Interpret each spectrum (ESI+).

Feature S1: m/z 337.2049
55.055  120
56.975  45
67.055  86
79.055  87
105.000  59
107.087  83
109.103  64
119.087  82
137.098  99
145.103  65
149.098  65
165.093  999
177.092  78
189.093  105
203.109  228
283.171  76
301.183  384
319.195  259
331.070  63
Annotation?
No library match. Formula: undetermined. Precursor loses H2O to 319.195, 2 H2O to 301.183. Small ions: 107.087 C8H11+, 79.055 C6H7+, 67.055 C5H7+, 55.055 C4H7+. RT = 374 s

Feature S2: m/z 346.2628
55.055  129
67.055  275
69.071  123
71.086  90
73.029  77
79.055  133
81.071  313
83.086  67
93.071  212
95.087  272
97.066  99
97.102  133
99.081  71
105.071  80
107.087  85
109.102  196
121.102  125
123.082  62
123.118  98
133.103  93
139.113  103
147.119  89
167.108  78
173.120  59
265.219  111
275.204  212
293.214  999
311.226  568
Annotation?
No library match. Formula: undetermined. Precursor loses H2O + NH3 to 311.226. Small ions: 139.113 C9H15O+, 109.102 C8H13+, 107.087 C8H11+, 105.071 C8H9+, 99.081 C6H11O+, 97.102 C7H13+, 97.066 C6H9O+, 95.087 C7H11+, 93.071 C7H9+, 83.086 C6H11+, 81.071 C6H9+, 79.055 C6H7+, 73.029 C3H5O2+, 71.086 C5H11+, 69.071 C5H9+, 67.055 C5H7+, 55.055 C4H7+. RT = 380 s

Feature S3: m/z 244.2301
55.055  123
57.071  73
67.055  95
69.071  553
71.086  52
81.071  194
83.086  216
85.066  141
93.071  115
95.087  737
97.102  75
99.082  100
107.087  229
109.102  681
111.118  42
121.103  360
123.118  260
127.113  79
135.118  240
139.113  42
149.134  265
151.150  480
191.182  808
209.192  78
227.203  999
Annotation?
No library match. Formula: undetermined. Precursor loses NH3 to 227.203. Small ions: 99.082 C6H11O+, 97.102 C7H13+. RT = 412 s

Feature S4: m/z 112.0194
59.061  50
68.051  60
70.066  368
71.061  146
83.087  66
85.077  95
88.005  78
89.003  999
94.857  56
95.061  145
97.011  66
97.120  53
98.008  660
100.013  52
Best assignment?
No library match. Formula: undetermined. RT = 424 s

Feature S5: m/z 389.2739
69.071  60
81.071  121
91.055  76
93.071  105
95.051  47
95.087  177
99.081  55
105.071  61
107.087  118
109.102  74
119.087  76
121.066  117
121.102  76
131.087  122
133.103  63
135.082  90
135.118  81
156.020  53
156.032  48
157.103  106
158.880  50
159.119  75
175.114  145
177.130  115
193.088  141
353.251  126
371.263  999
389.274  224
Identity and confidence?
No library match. Formula: undetermined. Precursor loses H2O to 371.263, 2 H2O to 353.251. Small ions: 131.087 C10H11+, 121.102 C9H13+, 107.087 C8H11+, 105.071 C8H9+, 99.081 C6H11O+, 95.087 C7H11+, 93.071 C7H9+, 91.055 C7H7+, 81.071 C6H9+, 69.071 C5H9+. RT = 362 s

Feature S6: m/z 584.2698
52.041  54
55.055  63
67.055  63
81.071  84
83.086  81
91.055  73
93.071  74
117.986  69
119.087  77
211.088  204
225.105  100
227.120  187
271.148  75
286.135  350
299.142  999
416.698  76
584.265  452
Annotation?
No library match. Formula: undetermined. Small ions: 93.071 C7H9+, 91.055 C7H7+, 83.086 C6H11+, 81.071 C6H9+, 67.055 C5H7+, 55.055 C4H7+. RT = 401 s

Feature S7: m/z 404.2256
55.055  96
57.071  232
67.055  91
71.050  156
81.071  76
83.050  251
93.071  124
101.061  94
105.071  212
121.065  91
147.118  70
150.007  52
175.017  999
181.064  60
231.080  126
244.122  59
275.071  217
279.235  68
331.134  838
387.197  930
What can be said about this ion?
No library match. Formula: undetermined. Small ions: 121.065 C8H9O+, 105.071 C8H9+, 93.071 C7H9+, 83.050 C5H7O+, 81.071 C6H9+, 71.050 C4H7O+, 67.055 C5H7+, 57.071 C4H9+, 55.055 C4H7+. RT = 405 s

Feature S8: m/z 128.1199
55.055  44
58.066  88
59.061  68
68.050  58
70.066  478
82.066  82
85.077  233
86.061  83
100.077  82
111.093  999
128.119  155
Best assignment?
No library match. Formula: undetermined. Precursor loses NH3 to 111.093. Small ions: 85.077 C4H9N2+, 82.066 C5H8N+, 70.066 C4H8N+, 68.050 C4H6N+, 59.061 C2H7N2+, 58.066 C3H8N+. Often a marker: 70.066 (proline immonium); isomers are possible. RT = 422 s

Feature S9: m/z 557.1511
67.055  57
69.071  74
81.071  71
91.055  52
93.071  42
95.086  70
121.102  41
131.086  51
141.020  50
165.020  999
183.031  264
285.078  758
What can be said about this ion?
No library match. Formula: undetermined. Small ions: 131.086 C10H11+, 95.086 C7H11+, 91.055 C7H7+, 81.071 C6H9+, 69.071 C5H9+, 67.055 C5H7+. RT = 383 s

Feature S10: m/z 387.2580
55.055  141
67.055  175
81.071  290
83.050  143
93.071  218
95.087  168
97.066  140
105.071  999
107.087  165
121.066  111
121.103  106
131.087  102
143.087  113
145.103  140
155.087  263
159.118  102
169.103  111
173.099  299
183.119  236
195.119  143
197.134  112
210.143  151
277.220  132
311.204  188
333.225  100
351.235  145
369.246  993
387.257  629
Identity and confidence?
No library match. Formula: undetermined. Precursor loses H2O to 369.246, 2 H2O to 351.235, 3 H2O to 333.225. Small ions: 131.087 C10H11+, 107.087 C8H11+, 97.066 C6H9O+, 95.087 C7H11+, 93.071 C7H9+, 83.050 C5H7O+, 81.071 C6H9+, 67.055 C5H7+, 55.055 C4H7+. RT = 376 s

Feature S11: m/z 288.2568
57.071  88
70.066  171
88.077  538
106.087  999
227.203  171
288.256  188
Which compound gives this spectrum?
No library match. Formula: undetermined. Small ions: 88.077 C4H10NO+, 70.066 C4H8N+, 57.071 C4H9+. Often a marker: 70.066 (proline immonium); isomers are possible. RT = 418 s

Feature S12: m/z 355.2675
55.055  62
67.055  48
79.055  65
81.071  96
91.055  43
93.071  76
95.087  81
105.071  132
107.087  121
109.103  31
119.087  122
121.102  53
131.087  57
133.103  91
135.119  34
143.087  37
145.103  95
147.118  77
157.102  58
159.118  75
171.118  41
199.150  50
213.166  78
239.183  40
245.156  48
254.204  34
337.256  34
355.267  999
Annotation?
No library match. Formula: undetermined. Precursor loses H2O to 337.256. Small ions: 107.087 C8H11+, 105.071 C8H9+, 95.087 C7H11+, 93.071 C7H9+, 91.055 C7H7+, 81.071 C6H9+, 79.055 C6H7+, 67.055 C5H7+, 55.055 C4H7+. Often a marker: 91.055 (benzyl or tropylium); isomers are possible. RT = 374 s

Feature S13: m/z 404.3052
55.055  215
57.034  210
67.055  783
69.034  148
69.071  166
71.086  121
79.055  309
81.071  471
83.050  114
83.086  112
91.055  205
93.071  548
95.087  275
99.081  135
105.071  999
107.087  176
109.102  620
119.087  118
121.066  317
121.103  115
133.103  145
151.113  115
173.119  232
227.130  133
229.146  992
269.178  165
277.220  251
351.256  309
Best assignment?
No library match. Formula: undetermined. Small ions: 107.087 C8H11+, 105.071 C8H9+, 99.081 C6H11O+, 93.071 C7H9+, 91.055 C7H7+, 83.086 C6H11+, 83.050 C5H7O+, 81.071 C6H9+, 79.055 C6H7+, 71.086 C5H11+, 69.071 C5H9+, 69.034 C4H5O+, 67.055 C5H7+, 57.034 C3H5O+, 55.055 C4H7+. Often a marker: 91.055 (benzyl or tropylium); isomers are possible. RT = 392 s

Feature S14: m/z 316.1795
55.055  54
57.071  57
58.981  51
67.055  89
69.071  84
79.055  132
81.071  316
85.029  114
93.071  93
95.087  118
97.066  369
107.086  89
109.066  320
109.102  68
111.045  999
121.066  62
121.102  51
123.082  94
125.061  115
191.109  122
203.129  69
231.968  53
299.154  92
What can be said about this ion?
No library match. Formula: undetermined. Small ions: 121.102 C9H13+, 109.066 C7H9O+, 107.086 C8H11+, 97.066 C6H9O+, 93.071 C7H9+, 85.029 C4H5O2+, 81.071 C6H9+, 79.055 C6H7+, 69.071 C5H9+, 67.055 C5H7+, 57.071 C4H9+, 55.055 C4H7+. RT = 366 s

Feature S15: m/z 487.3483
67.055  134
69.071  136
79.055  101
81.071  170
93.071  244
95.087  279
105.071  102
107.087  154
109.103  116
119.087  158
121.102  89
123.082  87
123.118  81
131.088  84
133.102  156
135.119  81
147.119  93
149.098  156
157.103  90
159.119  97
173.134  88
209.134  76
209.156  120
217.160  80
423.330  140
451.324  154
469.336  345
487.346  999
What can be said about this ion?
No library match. Formula: undetermined. Precursor loses H2O to 469.336, CH2O2 + H2O to 423.330. Small ions: 121.102 C9H13+, 105.071 C8H9+, 95.087 C7H11+, 93.071 C7H9+, 81.071 C6H9+, 79.055 C6H7+, 69.071 C5H9+, 67.055 C5H7+. RT = 409 s

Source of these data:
Sample origin: Mus musculus
Instrument: Q Exactive
Data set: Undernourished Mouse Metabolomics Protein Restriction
